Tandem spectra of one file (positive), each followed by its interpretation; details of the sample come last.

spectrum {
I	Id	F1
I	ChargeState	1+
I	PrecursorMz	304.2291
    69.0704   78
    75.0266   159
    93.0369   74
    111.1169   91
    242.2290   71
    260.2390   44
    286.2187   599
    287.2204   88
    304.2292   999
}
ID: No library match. Candidate ion formulas, none certain: C16H34NO2S+, score 0.54. If right, neutral C16H33NO2S, [M+H]+. If C16H34NO2S+: fragment formulas: 286.2187 C16H32NOS+, 260.2390 C15H34NS+, 111.1169 C8H15+, 93.0369 C3H9OS+, 75.0266 C3H7S+, 69.0704 C5H9+. Precursor loses H2O to 286.2187. It comes off at 13.6 min.

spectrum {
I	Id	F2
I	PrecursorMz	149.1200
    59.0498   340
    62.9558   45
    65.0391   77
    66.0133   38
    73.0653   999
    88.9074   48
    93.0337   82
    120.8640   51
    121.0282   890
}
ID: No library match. No confident formula. It comes off at 13.7 min.

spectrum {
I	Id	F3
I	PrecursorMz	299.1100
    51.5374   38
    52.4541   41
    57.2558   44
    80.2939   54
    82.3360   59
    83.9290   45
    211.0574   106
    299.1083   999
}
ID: Best ion formula, uncertain: C12H20NaO7+. A better scan would help confirm this. It comes off at 13.7 min.

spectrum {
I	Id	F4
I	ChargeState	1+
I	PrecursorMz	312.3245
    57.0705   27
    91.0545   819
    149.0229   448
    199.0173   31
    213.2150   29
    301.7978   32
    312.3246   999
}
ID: Best ion formula, uncertain: C20H42NO+. It comes off at 13.7 min.

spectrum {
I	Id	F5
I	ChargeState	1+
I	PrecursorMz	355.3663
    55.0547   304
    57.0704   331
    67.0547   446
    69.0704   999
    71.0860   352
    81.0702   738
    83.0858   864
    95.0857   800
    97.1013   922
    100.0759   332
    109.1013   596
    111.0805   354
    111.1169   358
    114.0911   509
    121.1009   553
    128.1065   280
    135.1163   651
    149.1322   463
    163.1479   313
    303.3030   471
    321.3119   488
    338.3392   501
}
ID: Tentatively the lipid FA 22:1 amide (C22H43NO, [M+NH4]+). It comes off at 13.7 min.
Peak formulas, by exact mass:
  55.0547 C4H7+
  57.0704 C4H9+
  67.0547 C5H7+
  69.0704 C5H9+
  71.0860 C5H11+
  81.0702 C6H9+
  83.0858 C6H11+
  95.0857 C7H11+
  97.1013 C7H13+
  100.0759 C5H10NO+
  109.1013 C8H13+
  111.0805 C7H11O+
  111.1169 C8H15+
  114.0911 C6H12NO+
  121.1009 C9H13+
  128.1065 C7H14NO+
  135.1163 C10H15+
  149.1322 C11H17+
  163.1479 C12H19+

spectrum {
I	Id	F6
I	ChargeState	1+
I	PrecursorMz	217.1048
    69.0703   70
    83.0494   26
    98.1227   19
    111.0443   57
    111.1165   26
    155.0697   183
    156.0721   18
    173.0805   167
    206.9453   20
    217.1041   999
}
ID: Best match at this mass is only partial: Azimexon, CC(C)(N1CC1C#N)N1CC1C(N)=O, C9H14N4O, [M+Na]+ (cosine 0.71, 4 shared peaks). No confident formula. Low-mass fragments fit 111.1165 C8H15+. It comes off at 13.8 min.

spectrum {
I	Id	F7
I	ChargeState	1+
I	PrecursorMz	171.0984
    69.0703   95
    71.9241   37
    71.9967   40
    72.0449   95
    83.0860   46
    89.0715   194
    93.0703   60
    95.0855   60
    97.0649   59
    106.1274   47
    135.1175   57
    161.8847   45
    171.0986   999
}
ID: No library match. No confident formula. Low-mass fragments fit 97.0649 C6H9O+. It comes off at 13.8 min.

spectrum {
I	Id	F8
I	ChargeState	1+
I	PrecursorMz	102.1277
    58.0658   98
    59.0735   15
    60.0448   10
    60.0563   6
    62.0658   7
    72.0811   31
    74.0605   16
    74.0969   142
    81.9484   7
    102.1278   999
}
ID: Likely formula C6H15N ([M+H]+, ion C6H16N+). Class: Organonitrogen compounds. It comes off at 13.8 min.
Possible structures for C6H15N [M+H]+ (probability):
  Triethylamine, CCN(CC)CC, p=44%
  something else, p=56%
Peak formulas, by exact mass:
  58.0658 C3H8N+ (C3H8 lost)
  72.0811 C4H10N+ (C2H6 lost)
  74.0969 C4H12N+ (C2H4 lost)
  102.1278 precursor

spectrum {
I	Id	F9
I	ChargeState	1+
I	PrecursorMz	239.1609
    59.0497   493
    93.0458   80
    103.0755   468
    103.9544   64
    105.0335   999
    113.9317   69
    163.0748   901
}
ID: Best ion formula, uncertain: C12H24NaO3+. The call may need more than this one scan. It comes off at 13.9 min.

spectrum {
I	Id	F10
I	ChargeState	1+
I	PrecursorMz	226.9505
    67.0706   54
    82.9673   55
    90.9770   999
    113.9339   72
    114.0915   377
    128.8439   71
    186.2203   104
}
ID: Reads as inorganic or metal-containing ion. It comes off at 13.9 min.

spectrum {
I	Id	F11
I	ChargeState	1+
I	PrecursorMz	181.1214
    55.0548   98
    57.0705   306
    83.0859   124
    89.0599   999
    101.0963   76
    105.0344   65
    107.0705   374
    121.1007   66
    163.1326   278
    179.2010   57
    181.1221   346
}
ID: Likely formula C11H16O2 ([M+H]+, ion C11H17O2+). It comes off at 13.9 min.
Possible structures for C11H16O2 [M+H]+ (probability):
  2-Phenylpropionaldehyde dimethyl acetal, COC(OC)C(C)c1ccccc1, p=16%
  something else, p=84%
Peak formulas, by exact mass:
  55.0548 C4H7+
  57.0705 C4H9+
  83.0859 C6H11+ (C5H6O2 lost)
  101.0963 C6H13O+ (C5H4O lost)
  121.1007 C9H13+ (C2H4O2 lost)
  181.1221 precursor

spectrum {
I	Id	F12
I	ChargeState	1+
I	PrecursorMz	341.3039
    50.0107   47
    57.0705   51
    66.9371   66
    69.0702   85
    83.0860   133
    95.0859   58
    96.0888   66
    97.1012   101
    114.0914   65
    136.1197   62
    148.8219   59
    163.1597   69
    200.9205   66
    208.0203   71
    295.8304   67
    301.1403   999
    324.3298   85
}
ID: Best ion formula, uncertain: C21H41O3+. Some main peaks are unassigned, so the spectrum may be mixed. It comes off at 13.9 min.

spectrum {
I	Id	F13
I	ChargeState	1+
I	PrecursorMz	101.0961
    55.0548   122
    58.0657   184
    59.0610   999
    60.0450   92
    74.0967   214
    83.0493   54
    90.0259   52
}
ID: Best ion formula, uncertain: C6H13O+. A better scan would help confirm this. Some main peaks are unassigned, so the spectrum may be mixed. It comes off at 13.9 min.

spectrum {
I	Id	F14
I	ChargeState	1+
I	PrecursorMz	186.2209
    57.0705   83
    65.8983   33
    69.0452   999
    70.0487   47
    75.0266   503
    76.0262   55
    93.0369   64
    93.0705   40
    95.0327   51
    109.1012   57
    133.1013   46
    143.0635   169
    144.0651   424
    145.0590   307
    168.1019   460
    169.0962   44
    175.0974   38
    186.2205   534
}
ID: Ion formula C12H28N+; adduct and structure open. A better scan would help confirm this. Some main peaks are unassigned, so the spectrum may be mixed. It comes off at 13.9 min.

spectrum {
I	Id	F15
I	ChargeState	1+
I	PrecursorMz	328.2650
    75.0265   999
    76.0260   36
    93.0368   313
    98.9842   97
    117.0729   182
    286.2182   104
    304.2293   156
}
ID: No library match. Candidate ion formulas, none certain: C19H38NOS+, score 0.38. Precursor loses C3H6 to 286.2182. It comes off at 14.0 min.

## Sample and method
Listed for the study as a whole: Bacteria, Fungi
Mass spectrometer: Q Exactive Plus
Material: building material coupon swab
Setting: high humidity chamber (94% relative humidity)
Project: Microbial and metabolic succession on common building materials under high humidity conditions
